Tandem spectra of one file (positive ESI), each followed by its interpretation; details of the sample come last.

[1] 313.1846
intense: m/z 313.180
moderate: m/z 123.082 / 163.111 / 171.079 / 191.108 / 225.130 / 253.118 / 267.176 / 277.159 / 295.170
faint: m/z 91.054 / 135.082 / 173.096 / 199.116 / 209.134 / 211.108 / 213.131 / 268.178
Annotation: Candidate ion formulas, none certain: C17H29O3S+ (74% of fragment height). By mass alone: 123.082 C8H11O+. Eluted at 413 s.

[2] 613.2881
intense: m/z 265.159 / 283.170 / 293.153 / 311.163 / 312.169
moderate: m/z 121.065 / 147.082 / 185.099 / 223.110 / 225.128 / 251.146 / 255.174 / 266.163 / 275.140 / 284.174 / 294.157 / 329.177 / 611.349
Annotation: Candidate ion formulas, none certain: C30H45O13+ (94% of fragment height). Eluted at 406 s.

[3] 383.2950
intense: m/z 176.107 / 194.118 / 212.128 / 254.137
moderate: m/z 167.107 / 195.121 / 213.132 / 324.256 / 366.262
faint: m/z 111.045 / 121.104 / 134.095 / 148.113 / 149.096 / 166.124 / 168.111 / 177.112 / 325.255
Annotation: Ion formula probably C21H39N2O4+. (p = 0.78). Eluted at 400 s.
Fragment ions: 167.107: C10H15O2+; 176.107: C11H14NO+; 194.118: C11H16NO2+; 212.128: C11H18NO3+; 254.137: C13H20NO4+; 324.256: C19H34NO3+ (C2H5NO lost); 366.262: C21H36NO4+ (NH3 lost)

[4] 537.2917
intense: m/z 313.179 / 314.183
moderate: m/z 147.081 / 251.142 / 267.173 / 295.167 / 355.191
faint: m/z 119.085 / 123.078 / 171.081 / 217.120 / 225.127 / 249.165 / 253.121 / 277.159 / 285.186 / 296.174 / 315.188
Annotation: Likely formula C32H40O7 ([M+H]+, ion C32H41O7+). (p = 0.77). Eluted at 414 s.
Fragment ions: 147.081: C10H11O+; 225.127: C16H17O+; 251.142: C18H19O+; 267.173: C19H23O+; 277.159: C20H21O+; 313.179: C20H25O3+; 355.191: C22H27O4+

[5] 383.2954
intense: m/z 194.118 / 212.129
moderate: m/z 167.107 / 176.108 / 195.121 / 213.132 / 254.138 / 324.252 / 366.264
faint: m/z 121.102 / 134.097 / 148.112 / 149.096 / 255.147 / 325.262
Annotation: Ion formula probably C21H39N2O4+. (p = 0.78). Eluted at 402 s.
Fragment ions: 167.107: C10H15O2+; 176.108: C11H14NO+; 194.118: C11H16NO2+; 212.129: C11H18NO3+; 254.138: C13H20NO4+; 324.252: C19H34NO3+ (C2H5NO lost); 366.264: C21H36NO4+ (NH3 lost)

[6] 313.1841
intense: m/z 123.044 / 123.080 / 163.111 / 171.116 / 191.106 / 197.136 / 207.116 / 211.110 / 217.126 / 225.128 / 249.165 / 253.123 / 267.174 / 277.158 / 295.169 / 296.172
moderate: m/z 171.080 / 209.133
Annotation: Ion formula probably C20H25O3+. (p = 0.74). Eluted at 416 s.
Fragment ions: 123.044: C7H7O2+; 123.080: C8H11O+; 163.111: C11H15O+; 171.080: C12H11O+; 171.116: C13H15+; 191.106: C12H15O2+; 207.116: C16H15+; 209.133: C16H17+; 211.110: C15H15O+; 225.128: C16H17O+ (C4H8O2 lost); 249.165: C19H21+ (CH2O2 + H2O lost); 253.123: C17H17O2+ (C3H8O lost); 267.174: C19H23O+ (CH2O2 lost); 277.158: C20H21O+ (2 H2O lost)

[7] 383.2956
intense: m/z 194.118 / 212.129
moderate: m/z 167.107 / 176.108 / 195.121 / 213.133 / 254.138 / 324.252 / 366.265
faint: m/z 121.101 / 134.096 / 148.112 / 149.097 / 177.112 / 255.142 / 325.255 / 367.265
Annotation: Ion formula probably C21H39N2O4+. (p = 0.78). Eluted at 403 s.
Fragment ions: 167.107: C10H15O2+; 176.108: C11H14NO+; 194.118: C11H16NO2+; 212.129: C11H18NO3+; 254.138: C13H20NO4+; 324.252: C19H34NO3+ (C2H5NO lost); 366.265: C21H36NO4+ (NH3 lost)

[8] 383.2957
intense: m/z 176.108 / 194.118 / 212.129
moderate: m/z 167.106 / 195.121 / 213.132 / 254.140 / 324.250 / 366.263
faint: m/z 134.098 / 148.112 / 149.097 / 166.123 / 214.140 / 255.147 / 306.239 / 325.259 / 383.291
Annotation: Ion formula probably C21H39N2O4+. (p = 0.78). Eluted at 402 s.
Fragment ions: 148.112: C10H14N+; 167.106: C10H15O2+; 176.108: C11H14NO+; 194.118: C11H16NO2+; 212.129: C11H18NO3+; 254.140: C13H20NO4+; 324.250: C19H34NO3+ (C2H5NO lost); 366.263: C21H36NO4+ (NH3 lost); 383.291: C21H39N2O4+ precursor

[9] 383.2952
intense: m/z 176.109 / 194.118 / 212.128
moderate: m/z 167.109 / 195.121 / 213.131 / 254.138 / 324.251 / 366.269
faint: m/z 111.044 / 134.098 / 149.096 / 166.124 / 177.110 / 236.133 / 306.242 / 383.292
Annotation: Ion formula probably C21H39N2O4+. (p = 0.78). Eluted at 404 s.
Fragment ions: 149.096: C10H13O+; 176.109: C11H14NO+; 194.118: C11H16NO2+; 212.128: C11H18NO3+; 254.138: C13H20NO4+; 324.251: C19H34NO3+ (C2H5NO lost); 383.292: C21H39N2O4+ precursor

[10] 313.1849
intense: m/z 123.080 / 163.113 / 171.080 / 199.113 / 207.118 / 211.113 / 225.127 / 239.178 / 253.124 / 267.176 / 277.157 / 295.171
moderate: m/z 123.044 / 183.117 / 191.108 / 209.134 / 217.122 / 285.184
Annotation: Candidate ion formulas, none certain: C17H29O3S+ (77% of fragment height). Eluted at 417 s.

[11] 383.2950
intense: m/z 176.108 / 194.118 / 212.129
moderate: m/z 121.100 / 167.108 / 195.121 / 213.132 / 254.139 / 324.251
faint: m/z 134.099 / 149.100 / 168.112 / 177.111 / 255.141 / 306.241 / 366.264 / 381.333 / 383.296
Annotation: Ion formula probably C21H39N2O4+. (p = 0.78). Eluted at 399 s.
Fragment ions: 121.100: C9H13+; 176.108: C11H14NO+; 194.118: C11H16NO2+; 212.129: C11H18NO3+; 254.139: C13H20NO4+; 324.251: C19H34NO3+ (C2H5NO lost)

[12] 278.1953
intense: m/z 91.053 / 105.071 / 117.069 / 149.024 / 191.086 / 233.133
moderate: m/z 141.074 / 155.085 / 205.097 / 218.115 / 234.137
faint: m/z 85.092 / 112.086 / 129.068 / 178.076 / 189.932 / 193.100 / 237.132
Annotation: Candidate ion formulas, none certain: C17H28NS+ (56% of fragment height). If right, neutral C17H27NS, [M+H]+. Assuming C17H28NS+: fragment formulas: 233.133 C15H21S+, 141.074 C8H13S+, 129.068 C10H9+, 117.069 C9H9+, 105.071 C8H9+, 91.053 C7H7+. Eluted at 411 s.

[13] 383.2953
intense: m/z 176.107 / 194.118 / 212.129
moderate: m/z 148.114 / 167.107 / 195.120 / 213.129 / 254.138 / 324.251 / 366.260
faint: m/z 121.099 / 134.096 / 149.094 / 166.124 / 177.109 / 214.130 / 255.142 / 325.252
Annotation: Ion formula probably C21H39N2O4+. (p = 0.78). Eluted at 399 s.
Fragment ions: 167.107: C10H15O2+; 176.107: C11H14NO+; 194.118: C11H16NO2+; 212.129: C11H18NO3+; 254.138: C13H20NO4+; 324.251: C19H34NO3+ (C2H5NO lost); 366.260: C21H36NO4+ (NH3 lost)

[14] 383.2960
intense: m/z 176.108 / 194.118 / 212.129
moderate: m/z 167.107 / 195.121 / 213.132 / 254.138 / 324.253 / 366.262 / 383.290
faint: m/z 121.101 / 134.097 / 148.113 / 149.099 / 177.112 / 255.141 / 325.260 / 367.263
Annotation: Ion formula probably C21H39N2O4+. (p = 0.78). Eluted at 401 s.
Fragment ions: 148.113: C10H14N+; 167.107: C10H15O2+; 176.108: C11H14NO+; 194.118: C11H16NO2+; 212.129: C11H18NO3+; 254.138: C13H20NO4+; 324.253: C19H34NO3+ (C2H5NO lost); 366.262: C21H36NO4+ (NH3 lost); 383.290: C21H39N2O4+ precursor

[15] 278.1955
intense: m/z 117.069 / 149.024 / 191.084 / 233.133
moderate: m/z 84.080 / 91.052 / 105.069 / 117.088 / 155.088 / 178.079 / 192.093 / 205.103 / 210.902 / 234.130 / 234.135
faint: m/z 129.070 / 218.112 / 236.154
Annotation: Candidate ion formulas, none certain: C17H28NS+ (70% of fragment height). By mass alone: 84.080 C5H10N+. Eluted at 414 s.

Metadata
Source given for the study: eudicotyledons
Acquired on: Maxis II q-TOF
Preparation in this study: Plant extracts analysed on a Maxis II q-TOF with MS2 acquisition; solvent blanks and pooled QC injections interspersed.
Material: stem
Dataset: Various plant parts
